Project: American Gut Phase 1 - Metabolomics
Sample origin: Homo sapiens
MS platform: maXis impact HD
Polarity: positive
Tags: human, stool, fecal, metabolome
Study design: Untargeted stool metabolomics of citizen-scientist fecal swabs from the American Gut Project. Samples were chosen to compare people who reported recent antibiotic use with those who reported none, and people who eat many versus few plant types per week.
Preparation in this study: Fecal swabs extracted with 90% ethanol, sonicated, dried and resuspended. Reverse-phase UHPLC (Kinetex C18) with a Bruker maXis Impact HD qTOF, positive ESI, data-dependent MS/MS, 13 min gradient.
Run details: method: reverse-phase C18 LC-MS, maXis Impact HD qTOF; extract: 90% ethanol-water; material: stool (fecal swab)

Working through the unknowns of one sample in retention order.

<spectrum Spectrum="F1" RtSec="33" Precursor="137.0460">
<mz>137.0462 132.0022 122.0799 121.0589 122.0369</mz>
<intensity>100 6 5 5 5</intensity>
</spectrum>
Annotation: Ion formula probably C5H5N4O+.

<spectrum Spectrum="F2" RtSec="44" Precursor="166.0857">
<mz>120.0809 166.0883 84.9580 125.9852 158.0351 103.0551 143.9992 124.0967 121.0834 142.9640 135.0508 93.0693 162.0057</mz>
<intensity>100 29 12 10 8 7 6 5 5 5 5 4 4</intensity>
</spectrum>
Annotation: Likely Phenylalanine, NC(Cc1ccccc1)C(=O)O (C9H11NO2, [M+H]+). Likely class: Carboxylic acids and derivatives. This scan alone may not settle the call.
Chance of each structure for C9H11NO2 [M+H]+: Phenylalanine, NC(Cc1ccccc1)C(=O)O: 0.90; none of these: 0.10
Peak assignments: 93.0693 C7H9+ from *Cc1ccccc1; 120.0809 C8H10N+ phenylalanine immonium

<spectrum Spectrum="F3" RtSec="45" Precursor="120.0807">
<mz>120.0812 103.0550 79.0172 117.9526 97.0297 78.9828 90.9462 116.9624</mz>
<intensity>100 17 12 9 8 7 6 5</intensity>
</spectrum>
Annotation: Ion formula probably C8H10N+.

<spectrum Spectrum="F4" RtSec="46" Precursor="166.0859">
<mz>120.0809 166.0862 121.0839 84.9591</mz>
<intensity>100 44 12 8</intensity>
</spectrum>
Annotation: Likely Phenylalanine, NC(Cc1ccccc1)C(=O)O (C9H11NO2, [M+H]+). This scan alone may not settle the call.
Chance of each structure for C9H11NO2 [M+H]+: Phenylalanine, NC(Cc1ccccc1)C(=O)O: 0.77; none of these: 0.23
Peak assignments: 120.0809 C8H10N+ phenylalanine immonium; 166.0862 C9H12NO2+ (precursor)

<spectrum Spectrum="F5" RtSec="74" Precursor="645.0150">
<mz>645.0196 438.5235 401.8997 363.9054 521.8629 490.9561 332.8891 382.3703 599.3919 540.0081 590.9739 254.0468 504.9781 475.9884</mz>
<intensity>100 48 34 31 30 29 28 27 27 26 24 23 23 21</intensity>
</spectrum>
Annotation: Likely inorganic or metal-containing ion.

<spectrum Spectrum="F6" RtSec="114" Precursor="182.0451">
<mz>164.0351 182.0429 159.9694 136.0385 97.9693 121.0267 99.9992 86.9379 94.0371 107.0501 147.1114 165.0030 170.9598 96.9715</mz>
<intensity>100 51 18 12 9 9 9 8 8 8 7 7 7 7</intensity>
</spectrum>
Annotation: Precursor loses H2O to 164.0351, CH2O2 to 136.0385. No confident formula. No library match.

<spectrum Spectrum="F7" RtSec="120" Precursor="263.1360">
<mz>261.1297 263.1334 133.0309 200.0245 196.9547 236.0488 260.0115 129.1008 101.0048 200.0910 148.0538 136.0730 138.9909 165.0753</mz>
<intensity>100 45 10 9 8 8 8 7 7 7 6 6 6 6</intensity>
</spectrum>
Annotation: Ion formula probably C12H20N2NaO3+. Another ion of the same compound would help confirm this.

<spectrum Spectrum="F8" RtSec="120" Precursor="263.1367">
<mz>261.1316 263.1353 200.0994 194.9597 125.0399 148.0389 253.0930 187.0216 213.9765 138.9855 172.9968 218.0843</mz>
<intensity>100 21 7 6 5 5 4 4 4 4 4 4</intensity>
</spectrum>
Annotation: Ion formula probably C12H20N2NaO3+. Another ion of the same compound would help confirm this.

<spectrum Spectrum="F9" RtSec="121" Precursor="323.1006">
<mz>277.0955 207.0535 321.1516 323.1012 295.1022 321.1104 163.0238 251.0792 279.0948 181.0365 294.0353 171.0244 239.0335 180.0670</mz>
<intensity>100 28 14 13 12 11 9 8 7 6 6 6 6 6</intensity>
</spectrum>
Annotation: Ion formula probably C16H16N2NaO4+.
Peak assignments: 181.0365 C9H6N2NaO+; 207.0535 C11H8N2NaO+; 251.0792 C13H12N2NaO2+ (loss of C3H4O2); 277.0955 C15H14N2NaO2+ (loss of CH2O2); 323.1012 C16H16N2NaO4+ (precursor)

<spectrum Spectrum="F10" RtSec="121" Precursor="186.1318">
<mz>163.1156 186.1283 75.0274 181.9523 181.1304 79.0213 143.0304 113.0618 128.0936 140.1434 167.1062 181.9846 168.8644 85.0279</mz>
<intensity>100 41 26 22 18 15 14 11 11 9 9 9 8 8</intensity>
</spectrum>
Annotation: Fragments with one fitting formula: 140.1434 C9H18N+. No confident formula. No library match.

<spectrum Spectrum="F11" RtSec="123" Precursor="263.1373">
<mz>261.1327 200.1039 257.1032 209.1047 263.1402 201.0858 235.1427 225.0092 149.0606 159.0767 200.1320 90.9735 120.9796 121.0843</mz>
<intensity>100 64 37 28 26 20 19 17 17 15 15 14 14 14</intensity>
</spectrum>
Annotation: Precursor loses CO to 235.1427, 3 H2O to 209.1047. No confident formula. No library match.

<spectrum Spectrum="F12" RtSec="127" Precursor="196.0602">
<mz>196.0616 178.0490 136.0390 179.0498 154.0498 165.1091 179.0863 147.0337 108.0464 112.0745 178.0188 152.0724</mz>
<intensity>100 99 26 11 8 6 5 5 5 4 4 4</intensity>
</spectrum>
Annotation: Precursor loses H2O to 178.0490, C2H4O2 to 136.0390. Formula candidates: C9H10NO4+, score 0.93. The first would be C9H9NO4 as [M+H]+. Assuming C9H10NO4+: fragments: 178.0490 C9H8NO3+, 154.0498 C7H8NO3+, 136.0390 C7H6NO2+. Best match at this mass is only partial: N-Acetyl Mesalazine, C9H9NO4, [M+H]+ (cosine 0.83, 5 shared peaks).

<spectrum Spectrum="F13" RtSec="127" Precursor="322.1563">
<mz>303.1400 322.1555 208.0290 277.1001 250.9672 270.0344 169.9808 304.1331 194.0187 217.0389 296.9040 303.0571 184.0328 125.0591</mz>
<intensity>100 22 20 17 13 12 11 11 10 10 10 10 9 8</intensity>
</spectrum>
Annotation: Ion formula probably C19H20N3O2+. This scan alone may not settle the call.

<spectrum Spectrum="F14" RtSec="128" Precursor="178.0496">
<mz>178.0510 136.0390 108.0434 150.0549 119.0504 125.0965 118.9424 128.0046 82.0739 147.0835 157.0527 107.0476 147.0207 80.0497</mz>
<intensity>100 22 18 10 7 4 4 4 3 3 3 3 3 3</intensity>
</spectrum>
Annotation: Likely N-Acetyl Mesalazine, CC(=O)Nc1ccc(O)c(C(=O)O)c1 (C9H9NO4, [M+H-H2O]+). This scan alone may not settle the call.
Chance of each structure for C9H9NO4 [M+H-H2O]+: N-Acetyl Mesalazine, CC(=O)Nc1ccc(O)c(C(=O)O)c1: 0.85; none of these: 0.15
Peak assignments: 80.0497 C5H6N+ (loss of C4H2O3); 108.0434 C6H6NO+ (loss of C3H2O2); 136.0390 C7H6NO2+ (loss of C2H2O); 150.0549 C8H8NO2+ (loss of CO); 178.0510 C9H8NO3+ (precursor)

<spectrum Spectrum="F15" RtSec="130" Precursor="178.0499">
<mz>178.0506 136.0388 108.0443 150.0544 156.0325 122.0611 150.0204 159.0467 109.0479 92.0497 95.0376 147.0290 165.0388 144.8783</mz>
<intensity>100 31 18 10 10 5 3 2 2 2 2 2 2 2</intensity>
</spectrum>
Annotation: Likely N-Acetyl Mesalazine, CC(=O)Nc1ccc(O)c(C(=O)O)c1 (C9H9NO4, [M+H-H2O]+). This scan alone may not settle the call.
Chance of each structure for C9H9NO4 [M+H-H2O]+: N-Acetyl Mesalazine, CC(=O)Nc1ccc(O)c(C(=O)O)c1: 0.86; none of these: 0.14
Peak assignments: 92.0497 C6H6N+ (loss of C3H2O3); 108.0443 C6H6NO+ (loss of C3H2O2); 136.0388 C7H6NO2+ (loss of C2H2O); 150.0544 C8H8NO2+ (loss of CO); 178.0506 C9H8NO3+ (precursor)

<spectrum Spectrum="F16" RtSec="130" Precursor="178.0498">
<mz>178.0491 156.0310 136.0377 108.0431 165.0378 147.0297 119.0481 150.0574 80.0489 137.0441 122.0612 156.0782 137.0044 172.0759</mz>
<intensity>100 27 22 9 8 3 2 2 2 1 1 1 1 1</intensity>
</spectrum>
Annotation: Ion formula probably C9H8NO3+.

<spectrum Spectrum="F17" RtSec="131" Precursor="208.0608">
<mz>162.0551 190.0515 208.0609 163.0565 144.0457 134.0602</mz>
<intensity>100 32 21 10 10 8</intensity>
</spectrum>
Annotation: Likely formula C10H9NO4 ([M+H]+, ion C10H10NO4+). This scan alone may not settle the call.
Peak assignments: 134.0602 C8H8NO+ (loss of C2H2O3); 162.0551 C9H8NO2+ (loss of CH2O2); 208.0609 C10H10NO4+ (precursor)

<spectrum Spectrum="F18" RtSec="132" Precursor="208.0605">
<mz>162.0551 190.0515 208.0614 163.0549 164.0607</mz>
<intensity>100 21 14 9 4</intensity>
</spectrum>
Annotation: Likely formula C10H9NO4 ([M+H]+, ion C10H10NO4+). This scan alone may not settle the call.
Peak assignments: 162.0551 C9H8NO2+ (loss of CH2O2); 208.0614 C10H10NO4+ (precursor)

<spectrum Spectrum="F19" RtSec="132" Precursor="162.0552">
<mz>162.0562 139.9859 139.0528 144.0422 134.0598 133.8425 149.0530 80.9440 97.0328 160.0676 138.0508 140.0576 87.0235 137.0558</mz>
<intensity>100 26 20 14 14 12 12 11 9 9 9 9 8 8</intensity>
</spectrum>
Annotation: Precursor loses CO to 134.0598, C2H5NO2 to 87.0235. No confident formula. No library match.

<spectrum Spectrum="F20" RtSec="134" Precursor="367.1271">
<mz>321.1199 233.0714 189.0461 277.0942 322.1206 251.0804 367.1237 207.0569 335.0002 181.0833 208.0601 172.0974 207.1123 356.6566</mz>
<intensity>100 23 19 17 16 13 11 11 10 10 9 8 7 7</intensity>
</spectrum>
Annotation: Ion formula probably C20H19N2O5+. This scan alone may not settle the call.

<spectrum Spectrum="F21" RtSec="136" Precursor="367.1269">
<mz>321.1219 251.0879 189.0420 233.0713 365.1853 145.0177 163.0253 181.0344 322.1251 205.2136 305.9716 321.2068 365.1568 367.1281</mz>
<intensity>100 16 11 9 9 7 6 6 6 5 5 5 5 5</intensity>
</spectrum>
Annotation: Ion formula probably C20H19N2O5+. This scan alone may not settle the call.
Peak assignments: 189.0420 C10H7NO3+•; 233.0713 C15H9N2O+; 321.1219 C19H17N2O3+ (loss of CH2O2); 367.1281 C20H19N2O5+ (precursor)

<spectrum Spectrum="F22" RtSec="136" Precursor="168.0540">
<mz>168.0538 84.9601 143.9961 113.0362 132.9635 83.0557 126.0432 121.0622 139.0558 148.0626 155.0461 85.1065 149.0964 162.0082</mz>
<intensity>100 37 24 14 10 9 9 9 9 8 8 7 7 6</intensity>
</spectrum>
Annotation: Precursor loses C2H2O to 126.0432. No confident formula. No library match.

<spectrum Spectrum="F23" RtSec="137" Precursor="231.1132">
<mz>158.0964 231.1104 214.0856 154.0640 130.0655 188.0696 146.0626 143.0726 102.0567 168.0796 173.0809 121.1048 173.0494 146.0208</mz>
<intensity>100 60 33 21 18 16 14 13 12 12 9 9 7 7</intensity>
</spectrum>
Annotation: Precursor loses NH3 to 214.0856. Formula candidates: C13H15N2O2+, score 0.92. The first would be C13H14N2O2 as [M+H]+. Assuming C13H15N2O2+: peaks explained: 214.0856 C13H12NO2+, 188.0696 C11H10NO2+, 168.0796 C12H10N+, 158.0964 C11H12N+, 154.0640 C11H8N+, 130.0655 C9H8N+. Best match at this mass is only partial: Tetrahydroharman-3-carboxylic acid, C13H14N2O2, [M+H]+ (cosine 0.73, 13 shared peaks).

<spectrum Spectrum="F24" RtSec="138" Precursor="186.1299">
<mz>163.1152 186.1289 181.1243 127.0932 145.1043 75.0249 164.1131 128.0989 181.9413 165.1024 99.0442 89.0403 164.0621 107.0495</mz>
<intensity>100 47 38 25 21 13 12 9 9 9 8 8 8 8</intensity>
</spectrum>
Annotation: No confident formula. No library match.

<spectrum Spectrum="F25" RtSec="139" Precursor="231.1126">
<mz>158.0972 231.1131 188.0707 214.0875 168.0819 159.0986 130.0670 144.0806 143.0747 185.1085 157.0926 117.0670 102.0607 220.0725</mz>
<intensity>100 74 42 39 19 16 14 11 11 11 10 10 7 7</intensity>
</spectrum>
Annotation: The ion is C13H15N2O2+. This scan alone may not settle the call.

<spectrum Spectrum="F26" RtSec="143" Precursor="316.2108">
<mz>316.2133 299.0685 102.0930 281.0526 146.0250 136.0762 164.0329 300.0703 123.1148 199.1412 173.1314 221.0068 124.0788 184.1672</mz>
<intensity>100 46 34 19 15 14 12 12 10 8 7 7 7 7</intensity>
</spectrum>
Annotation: Ion formula probably C16H30NO5+. This scan alone may not settle the call.

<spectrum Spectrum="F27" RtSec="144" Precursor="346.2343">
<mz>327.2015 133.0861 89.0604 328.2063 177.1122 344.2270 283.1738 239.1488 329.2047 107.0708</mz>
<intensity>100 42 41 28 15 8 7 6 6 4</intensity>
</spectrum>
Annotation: Fragments with one fitting formula: 133.0861 C6H13O3+, 89.0604 C4H9O2+. Possible markers: 133.0861 (polyethylene glycol unit), 89.0604 (polyethylene glycol unit). No confident formula. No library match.

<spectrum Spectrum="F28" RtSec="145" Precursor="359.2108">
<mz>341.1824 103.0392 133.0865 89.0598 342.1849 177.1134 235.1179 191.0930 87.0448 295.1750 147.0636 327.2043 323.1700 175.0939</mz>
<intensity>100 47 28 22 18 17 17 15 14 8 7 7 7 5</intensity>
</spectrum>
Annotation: Reads as magnesium adduct ion (MgC17H35O4S+).

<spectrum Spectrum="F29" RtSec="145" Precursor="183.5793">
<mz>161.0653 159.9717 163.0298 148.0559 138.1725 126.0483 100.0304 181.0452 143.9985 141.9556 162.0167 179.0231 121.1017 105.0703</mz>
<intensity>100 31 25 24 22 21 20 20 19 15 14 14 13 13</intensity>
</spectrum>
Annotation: No confident formula. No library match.
